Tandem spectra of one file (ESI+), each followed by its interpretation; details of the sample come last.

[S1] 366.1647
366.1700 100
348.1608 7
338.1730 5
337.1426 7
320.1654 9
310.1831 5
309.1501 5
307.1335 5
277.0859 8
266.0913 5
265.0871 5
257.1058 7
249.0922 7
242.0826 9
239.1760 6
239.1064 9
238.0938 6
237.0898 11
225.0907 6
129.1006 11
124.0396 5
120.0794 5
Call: Ion formula probably C22H24NO4+. This scan alone may not settle the call. Confidence 0.65. tR 6.7 min.
Peaks:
- 366.1700 = C22H24NO4+ precursor
- 348.1608 = C22H22NO3+ loss of H2O
- 338.1730 = C21H24NO3+ loss of CO
- 337.1426 = C21H21O4+ loss of CH3N
- 320.1654 = C21H22NO2+ loss of CH2O2
- 309.1501 = C20H21O3+ loss of C2H3NO
- 307.1335 = C20H19O3+ loss of C2H5NO
- 277.0859 = C18H13O3+ loss of C4H11NO
- 249.0922 = C17H13O2+
- 242.0826 = C14H12NO3+
- 239.1064 = C16H15O2+
- 237.0898 = C16H13O2+
- 225.0907 = C15H13O2+
- 124.0396 = C6H6NO2+

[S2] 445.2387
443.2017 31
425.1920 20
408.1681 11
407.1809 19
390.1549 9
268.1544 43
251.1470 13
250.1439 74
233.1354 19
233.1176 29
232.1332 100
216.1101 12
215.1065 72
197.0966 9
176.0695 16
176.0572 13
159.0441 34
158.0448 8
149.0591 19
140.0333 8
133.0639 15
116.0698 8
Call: By mass alone: 116.0698 C5H10NO2+. tR 5.1 min.

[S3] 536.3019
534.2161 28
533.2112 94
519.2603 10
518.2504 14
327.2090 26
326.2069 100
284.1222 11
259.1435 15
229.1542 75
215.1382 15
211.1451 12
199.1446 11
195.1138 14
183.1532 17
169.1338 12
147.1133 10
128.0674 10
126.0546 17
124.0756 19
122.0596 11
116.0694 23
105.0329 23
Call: Likely formula C26H41N5O7 ([M+H]+, ion C26H42N5O7+). Likely class: Polypeptides. This scan alone may not settle the call. Confidence 0.85. tR 6.1 min.
Possible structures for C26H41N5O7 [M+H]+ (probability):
- CC(C)CC(NC(=O)C1CCCN1C(=O)C1CCCN1C(=O)C(NC(=O)C1CCC(=O)N1)C(C)C)C(=O)O (in silico): 6%
- CCC(C)C(NC(=O)C1CCCN1C(=O)C1CCCN1C(=O)C(NC(=O)C1CCC(=O)N1)C(C)C)C(=O)O (in silico): 4%
- something else: 90%
Peaks:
- 284.1222 = C12H18N3O5+
- 229.1542 = C11H21N2O3+
- 215.1382 = C10H19N2O3+
- 169.1338 = C9H17N2O+
- 147.1133 = C6H15N2O2+
- 126.0546 = C6H8NO2+
- 124.0756 = C7H10NO+
- 122.0596 = C7H8NO+
- 116.0694 = C5H10NO2+
- 105.0329 = C7H5O+

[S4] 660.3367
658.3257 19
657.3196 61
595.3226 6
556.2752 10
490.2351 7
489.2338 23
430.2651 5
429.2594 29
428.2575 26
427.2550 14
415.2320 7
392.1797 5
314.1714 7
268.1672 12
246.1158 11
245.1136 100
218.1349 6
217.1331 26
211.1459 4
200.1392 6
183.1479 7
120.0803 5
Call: Ion formula probably C32H47N6O9+. What was isolated is the M+1 isotope of that ion. Confidence 0.53. tR 4.9 min.

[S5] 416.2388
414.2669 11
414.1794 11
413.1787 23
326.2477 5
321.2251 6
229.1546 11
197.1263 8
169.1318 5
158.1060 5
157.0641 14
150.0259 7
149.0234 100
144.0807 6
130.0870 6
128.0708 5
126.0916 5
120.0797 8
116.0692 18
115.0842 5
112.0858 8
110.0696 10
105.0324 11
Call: By mass alone: 116.0692 C5H10NO2+, 115.0842 C5H11N2O+. tR 6.0 min.

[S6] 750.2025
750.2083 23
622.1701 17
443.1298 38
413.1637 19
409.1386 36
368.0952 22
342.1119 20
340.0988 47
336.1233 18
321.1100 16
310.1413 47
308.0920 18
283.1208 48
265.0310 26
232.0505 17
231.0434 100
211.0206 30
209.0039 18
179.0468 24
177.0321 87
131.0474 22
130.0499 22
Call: Tentative formulas, best first: C23H45NO24P+ 0.08. tR 7.0 min.

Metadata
Organism: Photorhabdus or Xenorhabdus
Instrument: impact
Preparation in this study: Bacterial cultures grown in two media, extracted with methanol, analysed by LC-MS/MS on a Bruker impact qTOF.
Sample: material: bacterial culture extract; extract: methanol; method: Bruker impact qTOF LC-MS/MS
Title: PhotoXeno Thai screen
